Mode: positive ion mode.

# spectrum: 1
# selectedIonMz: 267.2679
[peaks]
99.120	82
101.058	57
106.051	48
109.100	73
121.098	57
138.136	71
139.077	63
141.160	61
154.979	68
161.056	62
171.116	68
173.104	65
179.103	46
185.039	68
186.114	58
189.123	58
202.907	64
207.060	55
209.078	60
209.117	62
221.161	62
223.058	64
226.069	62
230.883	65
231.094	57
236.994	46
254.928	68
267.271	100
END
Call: Composition C18H35O+; not identified further. A better scan would help confirm this. Much of the strong signal is not assigned to this ion. Elutes at 1.4 min.

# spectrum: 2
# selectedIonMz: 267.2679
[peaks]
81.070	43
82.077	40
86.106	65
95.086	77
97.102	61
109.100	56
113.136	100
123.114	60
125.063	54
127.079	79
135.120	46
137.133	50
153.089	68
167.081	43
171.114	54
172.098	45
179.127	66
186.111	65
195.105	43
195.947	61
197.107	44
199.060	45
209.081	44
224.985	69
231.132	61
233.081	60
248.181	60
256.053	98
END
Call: Tentative composition C18H35O+. Much of the strong signal is not assigned to this ion. Elutes at 1.4 min.

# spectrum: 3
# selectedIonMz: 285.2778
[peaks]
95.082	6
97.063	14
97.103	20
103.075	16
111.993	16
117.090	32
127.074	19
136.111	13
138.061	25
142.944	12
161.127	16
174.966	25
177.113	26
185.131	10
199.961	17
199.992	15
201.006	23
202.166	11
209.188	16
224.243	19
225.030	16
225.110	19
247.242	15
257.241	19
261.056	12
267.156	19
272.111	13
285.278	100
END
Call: Tentative composition C18H37O2+. A better scan would help confirm this. Much of the strong signal is not assigned to this ion. Elutes at 1.5 min.

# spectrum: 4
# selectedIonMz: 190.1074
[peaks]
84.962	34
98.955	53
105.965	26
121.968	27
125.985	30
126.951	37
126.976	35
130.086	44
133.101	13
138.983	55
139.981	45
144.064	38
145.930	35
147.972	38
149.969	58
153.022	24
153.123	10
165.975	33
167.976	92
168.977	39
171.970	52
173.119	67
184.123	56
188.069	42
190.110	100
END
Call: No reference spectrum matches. No confident formula. Neutral losses: C2H6O to 144.064, C2H4O2 to 130.086. Elutes at 1.3 min.

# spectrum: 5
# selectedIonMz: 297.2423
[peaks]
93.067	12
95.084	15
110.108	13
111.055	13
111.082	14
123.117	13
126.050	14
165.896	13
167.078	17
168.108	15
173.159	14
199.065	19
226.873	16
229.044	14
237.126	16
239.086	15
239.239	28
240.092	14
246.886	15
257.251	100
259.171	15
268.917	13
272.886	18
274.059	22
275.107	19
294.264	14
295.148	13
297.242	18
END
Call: Tentative composition C18H33O3+. Much of the strong signal is not assigned to this ion. Elutes at 1.5 min.

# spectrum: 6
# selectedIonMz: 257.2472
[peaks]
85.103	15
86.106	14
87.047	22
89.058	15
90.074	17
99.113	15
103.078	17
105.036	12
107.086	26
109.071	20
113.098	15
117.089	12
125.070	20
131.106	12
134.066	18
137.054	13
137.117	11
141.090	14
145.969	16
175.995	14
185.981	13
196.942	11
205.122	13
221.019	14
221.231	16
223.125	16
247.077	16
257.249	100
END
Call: Peaks explained: 131.106 C7H15O2+, 107.086 C8H11+. Tentative composition C16H33O2+. Much of the strong signal is not assigned to this ion. Elutes at 1.4 min.

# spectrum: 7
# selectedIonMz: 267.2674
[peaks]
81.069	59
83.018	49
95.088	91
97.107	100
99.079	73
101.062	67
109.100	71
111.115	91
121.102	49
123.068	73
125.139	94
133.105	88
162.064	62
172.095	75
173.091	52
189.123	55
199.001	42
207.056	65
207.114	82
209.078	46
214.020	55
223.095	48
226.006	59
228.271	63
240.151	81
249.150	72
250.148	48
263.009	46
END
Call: Tentative composition C18H35O+. A better scan would help confirm this. Much of the strong signal is not assigned to this ion. Elutes at 1.5 min.

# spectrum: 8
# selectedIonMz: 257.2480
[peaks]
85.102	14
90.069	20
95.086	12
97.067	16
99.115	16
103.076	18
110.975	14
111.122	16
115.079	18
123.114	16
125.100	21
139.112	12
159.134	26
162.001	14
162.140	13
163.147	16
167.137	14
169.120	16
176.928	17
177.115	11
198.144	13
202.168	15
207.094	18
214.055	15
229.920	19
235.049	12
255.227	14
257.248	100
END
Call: Fragments: 139.112 C9H15O+, 103.076 C5H11O2+, 85.102 C6H13+. Tentative composition C16H33O2+. Much of the strong signal is not assigned to this ion. Elutes at 1.5 min.

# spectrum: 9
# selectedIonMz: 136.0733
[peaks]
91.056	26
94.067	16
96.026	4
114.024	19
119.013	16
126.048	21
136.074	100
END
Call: Tentative composition C6H11NNaO+. A better scan would help confirm this. Elutes at 1.5 min.

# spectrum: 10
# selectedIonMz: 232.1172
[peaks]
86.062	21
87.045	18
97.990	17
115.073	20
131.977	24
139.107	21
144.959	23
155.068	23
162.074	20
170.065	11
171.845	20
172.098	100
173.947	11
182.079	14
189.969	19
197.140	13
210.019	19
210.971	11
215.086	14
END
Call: Tentative composition C10H18NO5+. A better scan would help confirm this. Much of the strong signal is not assigned to this ion. Elutes at 1.4 min.

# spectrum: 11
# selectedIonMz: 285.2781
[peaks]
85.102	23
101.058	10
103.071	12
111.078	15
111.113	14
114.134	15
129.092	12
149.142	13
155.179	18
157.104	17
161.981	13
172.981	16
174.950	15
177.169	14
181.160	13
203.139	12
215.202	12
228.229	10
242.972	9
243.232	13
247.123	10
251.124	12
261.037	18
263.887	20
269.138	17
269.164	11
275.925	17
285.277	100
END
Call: Tentative composition C18H37O2+. A better scan would help confirm this. Much of the strong signal is not assigned to this ion. Elutes at 1.4 min.

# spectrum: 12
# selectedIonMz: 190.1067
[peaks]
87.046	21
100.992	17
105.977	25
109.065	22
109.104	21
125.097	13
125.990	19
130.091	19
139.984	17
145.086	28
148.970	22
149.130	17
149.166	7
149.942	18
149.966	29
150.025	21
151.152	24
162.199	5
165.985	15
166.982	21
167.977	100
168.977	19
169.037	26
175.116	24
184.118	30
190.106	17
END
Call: Composition C8H16NO4+; not identified further. A better scan would help confirm this. Much of the strong signal is not assigned to this ion. Elutes at 1.5 min.

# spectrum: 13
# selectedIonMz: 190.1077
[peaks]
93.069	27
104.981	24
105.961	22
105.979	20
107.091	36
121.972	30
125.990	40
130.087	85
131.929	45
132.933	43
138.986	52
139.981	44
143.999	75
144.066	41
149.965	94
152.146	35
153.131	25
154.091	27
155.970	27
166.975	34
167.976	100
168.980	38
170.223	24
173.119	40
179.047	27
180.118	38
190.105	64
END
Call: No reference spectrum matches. No confident formula. Neutral losses: C2H6O to 144.066, C2H4O2 to 130.087. Small ions: 144.066 C6H10NO3+, 130.087 C6H12NO2+. Elutes at 1.6 min.

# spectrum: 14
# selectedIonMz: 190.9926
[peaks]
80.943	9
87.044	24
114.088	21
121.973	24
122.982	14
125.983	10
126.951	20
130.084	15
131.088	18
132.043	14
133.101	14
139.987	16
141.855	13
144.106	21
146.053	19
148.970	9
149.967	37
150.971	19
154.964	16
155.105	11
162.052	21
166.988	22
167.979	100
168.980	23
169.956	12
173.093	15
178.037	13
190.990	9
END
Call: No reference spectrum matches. No confident formula. Elutes at 1.5 min.

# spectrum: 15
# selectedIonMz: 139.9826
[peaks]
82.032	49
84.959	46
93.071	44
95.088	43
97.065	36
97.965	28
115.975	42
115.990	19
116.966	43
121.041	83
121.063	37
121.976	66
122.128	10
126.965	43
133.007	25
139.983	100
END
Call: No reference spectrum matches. No confident formula. Elutes at 1.4 min.

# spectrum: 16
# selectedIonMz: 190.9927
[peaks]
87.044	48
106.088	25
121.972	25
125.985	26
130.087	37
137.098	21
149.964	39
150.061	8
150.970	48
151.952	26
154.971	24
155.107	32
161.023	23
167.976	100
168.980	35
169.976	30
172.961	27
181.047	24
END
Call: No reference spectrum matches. No confident formula. Neutral losses: 2 H2O to 154.971. Elutes at 1.6 min.

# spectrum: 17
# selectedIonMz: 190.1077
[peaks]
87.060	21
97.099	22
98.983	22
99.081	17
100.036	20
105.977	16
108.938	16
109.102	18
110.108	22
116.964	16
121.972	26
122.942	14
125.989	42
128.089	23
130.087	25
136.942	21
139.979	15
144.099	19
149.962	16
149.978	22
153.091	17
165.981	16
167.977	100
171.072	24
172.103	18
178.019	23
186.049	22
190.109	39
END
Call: Fragments: 130.087 C6H12NO2+, 99.081 C6H11O+. Tentative composition C8H16NO4+. Much of the strong signal is not assigned to this ion. Elutes at 1.6 min.

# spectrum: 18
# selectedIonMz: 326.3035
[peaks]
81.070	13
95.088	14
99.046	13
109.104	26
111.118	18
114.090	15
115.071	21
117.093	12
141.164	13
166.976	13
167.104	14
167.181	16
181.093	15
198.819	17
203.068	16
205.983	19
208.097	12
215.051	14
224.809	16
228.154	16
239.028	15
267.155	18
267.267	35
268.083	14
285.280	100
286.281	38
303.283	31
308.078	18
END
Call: Tentative composition C20H40NO2+. A better scan would help confirm this. Much of the strong signal is not assigned to this ion. Elutes at 1.6 min.

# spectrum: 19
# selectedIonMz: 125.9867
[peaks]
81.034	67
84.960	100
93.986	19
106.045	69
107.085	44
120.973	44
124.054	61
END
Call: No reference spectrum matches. No confident formula. Elutes at 1.6 min.

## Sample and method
Species: Homo sapiens
Mass spectrometer: maXis
Preparation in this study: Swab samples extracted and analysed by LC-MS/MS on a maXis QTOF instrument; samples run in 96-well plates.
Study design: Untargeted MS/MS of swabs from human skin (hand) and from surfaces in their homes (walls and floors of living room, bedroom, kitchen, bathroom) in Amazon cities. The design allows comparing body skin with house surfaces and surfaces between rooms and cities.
Sample: material: skin of right hand
Title: Amazon skin and environmental samples
